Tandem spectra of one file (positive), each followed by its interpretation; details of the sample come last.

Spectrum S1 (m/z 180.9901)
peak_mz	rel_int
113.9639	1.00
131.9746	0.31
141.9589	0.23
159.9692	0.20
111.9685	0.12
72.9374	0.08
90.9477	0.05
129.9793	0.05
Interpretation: Likely inorganic or metal-containing ion. Estimated probability 0.80. Retention time: 9 s.

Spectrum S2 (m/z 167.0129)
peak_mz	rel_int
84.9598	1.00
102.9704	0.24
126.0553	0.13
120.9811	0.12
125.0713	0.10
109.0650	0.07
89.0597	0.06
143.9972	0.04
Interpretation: Likely calcium adduct ion: CaC5H7N2O2+. Estimated probability 0.65. Retention time: 10 s.

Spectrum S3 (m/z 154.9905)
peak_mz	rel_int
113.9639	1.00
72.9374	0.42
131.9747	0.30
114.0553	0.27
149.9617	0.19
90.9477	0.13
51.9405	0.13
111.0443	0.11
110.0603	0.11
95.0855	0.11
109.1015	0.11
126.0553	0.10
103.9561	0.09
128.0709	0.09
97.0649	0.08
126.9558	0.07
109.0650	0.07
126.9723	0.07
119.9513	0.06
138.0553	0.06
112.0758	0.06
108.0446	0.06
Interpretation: Likely iron adduct ion: FeC4H7N2O+. Estimated probability 0.97. Retention time: 10 s.

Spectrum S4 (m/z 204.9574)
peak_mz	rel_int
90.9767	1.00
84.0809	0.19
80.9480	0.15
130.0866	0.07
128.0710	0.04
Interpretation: No confident formula. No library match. Retention time: 13 s.

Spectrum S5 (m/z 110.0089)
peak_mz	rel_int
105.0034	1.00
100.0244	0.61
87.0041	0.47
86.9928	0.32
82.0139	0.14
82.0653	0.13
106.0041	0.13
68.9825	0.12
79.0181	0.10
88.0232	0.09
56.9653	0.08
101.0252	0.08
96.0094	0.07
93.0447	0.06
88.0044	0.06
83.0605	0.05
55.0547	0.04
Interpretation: Likely magnesium adduct ion: MgC3H4NO2+. Estimated probability 0.96. Retention time: 13 s.

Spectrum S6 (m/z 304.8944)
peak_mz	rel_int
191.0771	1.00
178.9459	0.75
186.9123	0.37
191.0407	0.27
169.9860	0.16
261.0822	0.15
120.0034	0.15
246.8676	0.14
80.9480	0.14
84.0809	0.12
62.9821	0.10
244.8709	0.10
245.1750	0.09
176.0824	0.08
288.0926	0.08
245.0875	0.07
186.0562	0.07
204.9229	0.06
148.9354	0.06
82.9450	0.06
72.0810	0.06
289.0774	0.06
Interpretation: Likely inorganic or metal-containing ion. A better scan would help confirm this. Estimated probability 0.72. Retention time: 13 s.

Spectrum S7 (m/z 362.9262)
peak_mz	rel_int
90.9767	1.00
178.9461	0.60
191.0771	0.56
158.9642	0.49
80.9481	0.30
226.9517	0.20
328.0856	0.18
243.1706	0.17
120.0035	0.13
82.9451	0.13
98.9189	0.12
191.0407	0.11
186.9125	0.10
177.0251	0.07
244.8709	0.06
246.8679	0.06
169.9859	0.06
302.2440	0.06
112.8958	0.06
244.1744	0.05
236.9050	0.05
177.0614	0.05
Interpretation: Likely inorganic or metal-containing ion. A better scan would help confirm this. Estimated probability 0.78. Retention time: 14 s.

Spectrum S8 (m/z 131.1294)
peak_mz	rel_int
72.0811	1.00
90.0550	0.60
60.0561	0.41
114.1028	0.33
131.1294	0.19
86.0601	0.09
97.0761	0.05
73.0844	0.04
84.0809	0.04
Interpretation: [M+H]+ of C5H14N4, probably Agmatine, N=C(N)NCCCCN. Estimated probability 0.86. Retention time: 14 s.
Fragment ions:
m/z 131.1294 C5H15N4+ precursor
m/z 114.1028 C5H12N3+ (NH3 lost)
m/z 72.0811 C4H10N+ (piece *CCCCN)
Ranked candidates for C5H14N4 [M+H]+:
Agmatine, N=C(N)NCCCCN: 0.86
none of these: 0.14

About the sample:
Organism: Mus musculus
MS platform: Q Exactive
Treatment: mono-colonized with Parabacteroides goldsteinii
Material: feces
Project: Mono-Colonized GF Reporter Mice
MassIVE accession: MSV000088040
